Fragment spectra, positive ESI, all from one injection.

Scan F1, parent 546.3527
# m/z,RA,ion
83.0847,52,C6H11+
86.0948,36,C5H12N+
104.1060,190,C5H14NO+
131.9725,32,
136.0159,32,
146.0091,35,
146.9797,96,
162.0180,36,
184.0672,40,
208.0071,50,
216.0058,38,
285.0712,32,
336.0942,34,
341.3103,109,
371.1790,38,
373.1907,43,
375.8559,33,
431.0610,40,
443.2483,61,C21H41NaO6P+ (loss of C5H13NO)
461.2619,113,C21H43NaO7P+ (loss of C5H11N)
477.2303,74,
477.7557,41,
487.1745,33,
487.2787,464,C23H45NaO7P+ (loss of C3H9N)
488.2790,233,
492.2883,34,
495.2540,32,
524.3831,47,
526.7349,32,
532.9465,46,
534.2575,45,
541.7891,38,
543.3502,115,
543.8464,35,
544.3458,77,
546.3528,999,
ID: Likely the lipid LPC 18:0 (C26H54NO7P, [M+Na]+). tR 336 s.

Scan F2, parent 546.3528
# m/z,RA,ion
86.0950,59,C5H12N+
104.1068,261,C5H14NO+
146.9810,108,C2H5NaO4P+
184.0722,99,
195.9968,19,C2H8NNaO6P+
207.9924,22,
210.9655,33,
270.0060,22,
313.1016,24,
341.3002,81,
367.9631,22,
393.9141,20,
425.0349,20,
425.1853,20,
461.2509,28,
462.7646,23,
468.0817,28,
469.0659,31,
484.2740,23,
486.2773,25,
487.2133,36,
487.2803,445,C23H45NaO7P+ (loss of C3H9N)
487.5944,26,
488.2811,62,
489.2867,27,
489.3022,30,
502.1755,21,
508.0965,26,
514.3242,22,C25H50NNaO6P+ (loss of CH4O)
524.3644,29,
525.3673,22,
543.3414,134,
543.8442,109,
544.3458,112,
544.8074,42,
546.3517,999,
ID: Tentatively the lipid LPC 18:0 (C26H54NO7P, [M+Na]+). tR 339 s.

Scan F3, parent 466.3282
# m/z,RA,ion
129.0707,25,
155.0078,43,
198.0473,27,
207.0134,25,
246.9947,25,
294.2665,25,
294.3160,586,C20H40N+ (loss of C3H9O6P)
295.3181,121,
312.1345,26,
312.3230,91,C20H42NO+ (loss of C3H7O5P)
313.3335,62,
337.2756,40,
339.1708,43,
339.2221,35,
392.2863,52,
393.2982,41,
423.2905,53,
425.3015,68,C21H46O6P+ (loss of C2H3N)
426.3023,42,
430.0075,25,
448.3185,58,C23H47NO5P+ (loss of H2O)
450.3344,79,
463.3008,342,
464.3112,228,
464.8171,26,
466.3286,999,C23H49NO6P+ precursor
ID: Likely the lipid LPE O-18:1 (C23H48NO6P, [M+H]+). tR 339 s.

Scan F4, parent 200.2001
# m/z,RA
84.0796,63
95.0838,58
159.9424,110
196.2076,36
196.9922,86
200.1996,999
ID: Ion formula probably C12H26NO+. tR 334 s.

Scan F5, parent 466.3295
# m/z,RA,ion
155.0126,37,
156.0120,20,
294.3156,433,C20H40N+ (loss of C3H9O6P)
295.3158,68,
312.3235,88,C20H42NO+ (loss of C3H7O5P)
313.3297,42,
323.6734,18,
392.2830,20,
423.3068,21,
448.3115,44,
449.2389,18,
463.3026,80,
464.2995,23,
466.3278,999,C23H49NO6P+ precursor
ID: Likely the lipid LPE O-18:1 (C23H48NO6P, [M+H]+). This scan alone may not settle the call. tR 341 s.

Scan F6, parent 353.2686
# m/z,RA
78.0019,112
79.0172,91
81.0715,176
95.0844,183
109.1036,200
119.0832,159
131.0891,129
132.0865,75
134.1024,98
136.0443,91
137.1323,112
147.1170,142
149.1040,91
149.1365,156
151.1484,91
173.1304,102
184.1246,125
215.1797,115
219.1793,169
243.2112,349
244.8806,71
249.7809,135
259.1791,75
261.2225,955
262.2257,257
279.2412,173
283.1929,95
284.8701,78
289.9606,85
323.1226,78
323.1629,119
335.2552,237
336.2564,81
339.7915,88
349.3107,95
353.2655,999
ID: Composition C21H37O4+; not identified further. tR 334 s.

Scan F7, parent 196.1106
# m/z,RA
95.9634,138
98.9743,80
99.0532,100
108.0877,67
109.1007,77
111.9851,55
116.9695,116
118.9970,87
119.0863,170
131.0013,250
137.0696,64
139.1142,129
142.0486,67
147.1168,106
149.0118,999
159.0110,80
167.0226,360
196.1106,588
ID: Low-mass fragments fit 147.1168 C11H15+. No confident formula. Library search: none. tR 336 s.

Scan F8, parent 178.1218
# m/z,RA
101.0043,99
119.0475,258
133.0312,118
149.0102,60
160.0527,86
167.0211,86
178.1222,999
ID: Ion formula probably C11H16NO+. tR 333 s.

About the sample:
Organism: Mus musculus
Acquired on: Bruker impact HD (Q-TOF)
Study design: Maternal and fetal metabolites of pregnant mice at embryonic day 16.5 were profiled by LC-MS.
Sample metadata: time: embryonic day 16.5
Project: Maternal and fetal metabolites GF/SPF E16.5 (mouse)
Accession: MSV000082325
